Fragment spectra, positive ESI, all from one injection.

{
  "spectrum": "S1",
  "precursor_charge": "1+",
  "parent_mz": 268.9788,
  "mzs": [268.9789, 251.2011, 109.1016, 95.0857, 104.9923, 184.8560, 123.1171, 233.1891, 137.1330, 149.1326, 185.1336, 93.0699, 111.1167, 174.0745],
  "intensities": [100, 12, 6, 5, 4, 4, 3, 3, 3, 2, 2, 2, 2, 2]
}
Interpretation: No confident formula. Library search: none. tR 40.3 min.

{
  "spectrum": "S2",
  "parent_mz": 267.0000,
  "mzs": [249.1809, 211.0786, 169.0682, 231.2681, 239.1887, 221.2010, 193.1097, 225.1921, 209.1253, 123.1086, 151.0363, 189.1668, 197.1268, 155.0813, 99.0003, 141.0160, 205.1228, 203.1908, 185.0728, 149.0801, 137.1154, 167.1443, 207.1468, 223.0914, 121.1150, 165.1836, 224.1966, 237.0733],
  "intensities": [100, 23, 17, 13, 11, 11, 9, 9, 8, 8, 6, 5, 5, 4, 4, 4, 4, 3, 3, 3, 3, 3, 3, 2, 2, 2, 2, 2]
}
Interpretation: Reads as inorganic or metal-containing ion. This scan alone may not settle the call. Estimated probability 0.77. tR 39.2 min.

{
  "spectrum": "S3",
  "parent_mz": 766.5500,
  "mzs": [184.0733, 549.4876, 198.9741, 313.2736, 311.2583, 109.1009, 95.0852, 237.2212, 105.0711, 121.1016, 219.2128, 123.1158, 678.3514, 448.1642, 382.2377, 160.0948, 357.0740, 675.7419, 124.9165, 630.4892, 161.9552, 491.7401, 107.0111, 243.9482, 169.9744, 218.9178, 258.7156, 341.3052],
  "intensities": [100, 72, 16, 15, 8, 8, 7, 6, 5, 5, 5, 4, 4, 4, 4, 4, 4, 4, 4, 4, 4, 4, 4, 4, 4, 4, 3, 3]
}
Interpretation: Fragments with one fitting formula: 109.1009 C8H13+, 95.0852 C7H11+. No confident formula. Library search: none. tR 42.4 min.

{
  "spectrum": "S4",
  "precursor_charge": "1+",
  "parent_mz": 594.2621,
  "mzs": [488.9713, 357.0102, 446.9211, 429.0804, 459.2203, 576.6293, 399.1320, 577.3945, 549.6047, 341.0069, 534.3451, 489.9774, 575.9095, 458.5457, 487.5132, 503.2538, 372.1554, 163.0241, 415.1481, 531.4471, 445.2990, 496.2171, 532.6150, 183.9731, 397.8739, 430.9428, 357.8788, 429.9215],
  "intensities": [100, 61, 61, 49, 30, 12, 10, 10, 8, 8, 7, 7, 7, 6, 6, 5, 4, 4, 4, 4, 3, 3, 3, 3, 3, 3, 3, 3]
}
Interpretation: Reads as siloxane background ion. This scan alone may not settle the call. Estimated probability 0.93. tR 37.4 min.

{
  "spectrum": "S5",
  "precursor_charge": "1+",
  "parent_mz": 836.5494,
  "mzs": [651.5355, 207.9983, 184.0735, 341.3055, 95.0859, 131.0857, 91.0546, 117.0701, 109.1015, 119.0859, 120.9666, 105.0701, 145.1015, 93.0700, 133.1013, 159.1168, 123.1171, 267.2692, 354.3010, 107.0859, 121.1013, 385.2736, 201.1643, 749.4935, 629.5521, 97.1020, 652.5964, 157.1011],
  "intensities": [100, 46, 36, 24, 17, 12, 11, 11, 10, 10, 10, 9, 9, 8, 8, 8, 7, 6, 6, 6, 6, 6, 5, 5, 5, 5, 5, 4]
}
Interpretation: Fragments with one fitting formula: 159.1168 C12H15+, 145.1015 C11H13+, 133.1013 C10H13+, 131.0857 C10H11+, 123.1171 C9H15+, 121.1013 C9H13+, 119.0859 C9H11+, 117.0701 C9H9+, 109.1015 C8H13+, 107.0859 C8H11+, 105.0701 C8H9+, 95.0859 C7H11+, 93.0700 C7H9+, 91.0546 C7H7+. No confident formula. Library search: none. tR 41.1 min.

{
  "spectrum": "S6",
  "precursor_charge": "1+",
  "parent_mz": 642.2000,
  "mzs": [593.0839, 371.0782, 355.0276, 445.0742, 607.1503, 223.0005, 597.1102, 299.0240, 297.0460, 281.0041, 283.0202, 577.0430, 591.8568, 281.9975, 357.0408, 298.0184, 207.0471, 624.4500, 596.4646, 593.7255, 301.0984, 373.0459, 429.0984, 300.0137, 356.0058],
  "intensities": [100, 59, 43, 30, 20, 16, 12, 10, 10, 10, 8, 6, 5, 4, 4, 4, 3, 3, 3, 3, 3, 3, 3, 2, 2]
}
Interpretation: Reads as siloxane background ion. This scan alone may not settle the call. Estimated probability 0.93. tR 40.0 min.

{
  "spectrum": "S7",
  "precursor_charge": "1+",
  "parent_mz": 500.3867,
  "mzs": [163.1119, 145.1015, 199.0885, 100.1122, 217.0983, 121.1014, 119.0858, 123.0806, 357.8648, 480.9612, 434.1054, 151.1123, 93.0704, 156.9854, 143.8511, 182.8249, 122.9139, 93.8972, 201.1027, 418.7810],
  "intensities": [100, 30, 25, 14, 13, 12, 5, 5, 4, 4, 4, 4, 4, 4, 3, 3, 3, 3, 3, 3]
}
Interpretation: Fragments with one fitting formula: 163.1119 C11H15O+, 145.1015 C11H13+, 121.1014 C9H13+, 100.1122 C6H14N+. Ranked ion formulas (unconfirmed): C28H55NO4P+ (68% of fragment height). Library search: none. tR 37.7 min.

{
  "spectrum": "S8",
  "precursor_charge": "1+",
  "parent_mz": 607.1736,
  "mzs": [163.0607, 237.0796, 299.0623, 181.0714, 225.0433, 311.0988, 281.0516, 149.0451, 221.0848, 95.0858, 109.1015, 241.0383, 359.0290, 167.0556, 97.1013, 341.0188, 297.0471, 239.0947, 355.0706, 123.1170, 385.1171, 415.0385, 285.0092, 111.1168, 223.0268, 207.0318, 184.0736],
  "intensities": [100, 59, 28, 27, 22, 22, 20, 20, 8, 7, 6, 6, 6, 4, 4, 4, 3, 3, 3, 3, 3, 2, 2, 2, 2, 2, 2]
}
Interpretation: Fragments with one fitting formula: 109.1015 C8H13+, 95.0858 C7H11+. No confident formula. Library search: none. tR 39.5 min.

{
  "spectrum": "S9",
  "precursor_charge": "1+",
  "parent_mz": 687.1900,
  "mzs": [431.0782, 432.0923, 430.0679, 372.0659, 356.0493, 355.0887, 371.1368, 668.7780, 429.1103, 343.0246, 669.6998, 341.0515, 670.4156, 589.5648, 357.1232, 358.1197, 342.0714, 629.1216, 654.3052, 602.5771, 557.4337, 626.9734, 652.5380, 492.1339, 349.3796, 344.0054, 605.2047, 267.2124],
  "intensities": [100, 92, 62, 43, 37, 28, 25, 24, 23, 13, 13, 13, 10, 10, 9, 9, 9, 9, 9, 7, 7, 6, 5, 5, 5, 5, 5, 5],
  "ann": ["", "C17H20O13+•", "", "C13H17NaO11+•", "", "C12H19O12+", "", "", "", "", "", "C14H13O10+", "", "", "", "", "", "", "", "", "", "", "", "", "", "", "", "C20H27+"]
}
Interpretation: Best ion formula, uncertain: C31H36NaO16+. Estimated probability 0.56. tR 35.4 min.

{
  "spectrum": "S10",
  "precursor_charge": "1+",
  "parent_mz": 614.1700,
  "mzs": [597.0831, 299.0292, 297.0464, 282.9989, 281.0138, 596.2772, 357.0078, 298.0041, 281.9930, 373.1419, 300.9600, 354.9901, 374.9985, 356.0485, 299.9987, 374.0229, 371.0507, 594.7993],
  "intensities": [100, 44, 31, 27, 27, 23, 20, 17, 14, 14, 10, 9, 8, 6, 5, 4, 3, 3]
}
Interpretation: Reads as siloxane background ion. This scan alone may not settle the call. Estimated probability 0.93. tR 41.0 min.

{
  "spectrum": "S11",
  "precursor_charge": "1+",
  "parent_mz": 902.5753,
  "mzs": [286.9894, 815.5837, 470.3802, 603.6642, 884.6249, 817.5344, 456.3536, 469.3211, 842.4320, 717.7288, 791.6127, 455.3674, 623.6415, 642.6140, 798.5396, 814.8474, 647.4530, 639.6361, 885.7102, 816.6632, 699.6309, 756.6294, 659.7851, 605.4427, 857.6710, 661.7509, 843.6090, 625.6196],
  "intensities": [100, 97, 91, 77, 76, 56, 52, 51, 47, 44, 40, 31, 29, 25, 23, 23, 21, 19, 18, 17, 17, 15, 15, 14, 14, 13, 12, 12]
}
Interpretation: Best ion formula, uncertain: C47H85NO13P+. tR 42.3 min.

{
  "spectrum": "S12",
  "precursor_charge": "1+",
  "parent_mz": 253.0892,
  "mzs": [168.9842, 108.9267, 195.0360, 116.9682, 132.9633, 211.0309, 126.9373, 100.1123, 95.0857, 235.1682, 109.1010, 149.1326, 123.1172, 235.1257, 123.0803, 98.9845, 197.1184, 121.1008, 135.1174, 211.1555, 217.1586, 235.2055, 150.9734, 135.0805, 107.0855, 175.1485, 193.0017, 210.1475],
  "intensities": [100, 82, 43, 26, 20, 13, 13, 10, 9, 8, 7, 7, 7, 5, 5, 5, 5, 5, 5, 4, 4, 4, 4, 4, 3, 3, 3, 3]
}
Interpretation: Fragments with one fitting formula: 149.1326 C11H17+, 123.1172 C9H15+, 109.1010 C8H13+, 95.0857 C7H11+. No confident formula. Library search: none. tR 40.8 min.

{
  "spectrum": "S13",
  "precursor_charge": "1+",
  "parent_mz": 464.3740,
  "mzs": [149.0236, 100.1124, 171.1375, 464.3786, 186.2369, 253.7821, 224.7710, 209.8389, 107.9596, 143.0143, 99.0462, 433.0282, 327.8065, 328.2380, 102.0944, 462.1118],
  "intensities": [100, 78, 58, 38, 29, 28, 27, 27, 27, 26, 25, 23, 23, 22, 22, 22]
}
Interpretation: The ion is C28H50NO4+. tR 37.6 min.

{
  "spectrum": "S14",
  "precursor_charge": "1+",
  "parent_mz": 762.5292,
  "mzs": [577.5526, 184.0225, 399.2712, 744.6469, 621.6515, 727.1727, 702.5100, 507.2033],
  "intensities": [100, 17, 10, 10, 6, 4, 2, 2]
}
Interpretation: Best ion formula, uncertain: C40H77NO10P+. This scan alone may not settle the call. tR 37.6 min.

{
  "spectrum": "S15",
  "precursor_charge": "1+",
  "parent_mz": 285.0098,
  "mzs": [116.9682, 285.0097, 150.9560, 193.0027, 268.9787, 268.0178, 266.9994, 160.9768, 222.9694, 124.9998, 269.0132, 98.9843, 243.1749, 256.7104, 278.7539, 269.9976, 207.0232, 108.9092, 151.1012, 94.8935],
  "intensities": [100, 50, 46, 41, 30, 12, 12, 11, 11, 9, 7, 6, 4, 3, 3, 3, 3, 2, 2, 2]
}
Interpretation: Reads as inorganic or metal-containing ion. Estimated probability 0.80. tR 43.2 min.

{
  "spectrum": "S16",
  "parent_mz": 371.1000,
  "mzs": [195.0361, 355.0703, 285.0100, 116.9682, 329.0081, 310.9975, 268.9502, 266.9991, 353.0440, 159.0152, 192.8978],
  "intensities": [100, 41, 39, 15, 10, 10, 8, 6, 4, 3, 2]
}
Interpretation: Reads as siloxane background ion. Estimated probability 0.95. tR 43.0 min.

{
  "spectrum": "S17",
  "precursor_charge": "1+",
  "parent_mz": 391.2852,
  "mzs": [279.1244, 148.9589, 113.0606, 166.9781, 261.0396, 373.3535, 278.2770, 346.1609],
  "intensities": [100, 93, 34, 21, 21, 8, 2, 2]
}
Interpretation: Best ion formula, uncertain: C24H39O4+. This scan alone may not settle the call. Some main peaks are unassigned, so the spectrum may be mixed. tR 44.4 min.

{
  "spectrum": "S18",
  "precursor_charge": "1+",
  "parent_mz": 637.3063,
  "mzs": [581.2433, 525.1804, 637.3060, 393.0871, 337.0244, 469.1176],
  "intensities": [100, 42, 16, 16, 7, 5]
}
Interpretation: Neutral losses: C4H8 to 581.2433. Ranked ion formulas (unconfirmed): C29H49O15+ (92% of fragment height). The first would be C29H48O15 as [M+H]+. If C29H49O15+: peaks explained: 581.2433 C25H41O15+, 525.1804 C21H33O15+, 469.1176 C17H25O15+, 393.0871 C11H21O15+, 337.0244 C7H13O15+. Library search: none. tR 35.3 min.

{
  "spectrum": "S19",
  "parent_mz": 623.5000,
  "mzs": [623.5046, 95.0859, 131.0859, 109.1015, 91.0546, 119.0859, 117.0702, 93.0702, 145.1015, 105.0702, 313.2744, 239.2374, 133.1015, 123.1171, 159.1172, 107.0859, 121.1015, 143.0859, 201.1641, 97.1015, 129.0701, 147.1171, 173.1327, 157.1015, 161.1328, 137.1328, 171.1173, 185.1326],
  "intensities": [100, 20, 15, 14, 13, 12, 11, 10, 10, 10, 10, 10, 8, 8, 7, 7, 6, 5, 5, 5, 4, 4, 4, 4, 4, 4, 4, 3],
  "ann": ["precursor", "C7H11+", "C10H11+", "C8H13+", "C7H7+", "C9H11+", "C9H9+", "C7H9+", "C11H13+", "C8H9+", "C19H37O3+", "C16H31O+", "C10H13+", "C9H15+", "C12H15+", "C8H11+", "C9H13+", "C11H11+", "C15H21+", "C7H13+", "C10H9+", "C11H15+", "C13H17+", "C12H13+", "C12H17+", "C10H17+", "C13H15+", "C14H17+"]
}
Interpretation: Ion C41H67O4+, likely [M+H-H2O]+ of C41H68O5; structure open. This scan alone may not settle the call. Estimated probability 0.74. tR 40.7 min.

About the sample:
Source: Mus musculus
Instrument: LTQ Orbitrap Velos
Study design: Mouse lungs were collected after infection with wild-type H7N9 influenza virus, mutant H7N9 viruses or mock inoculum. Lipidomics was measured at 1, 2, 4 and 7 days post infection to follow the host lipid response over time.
Sample: material: lung; time: 2 days; method: lipidomics LC-MS/MS positive mode, LTQ Orbitrap Velos
Data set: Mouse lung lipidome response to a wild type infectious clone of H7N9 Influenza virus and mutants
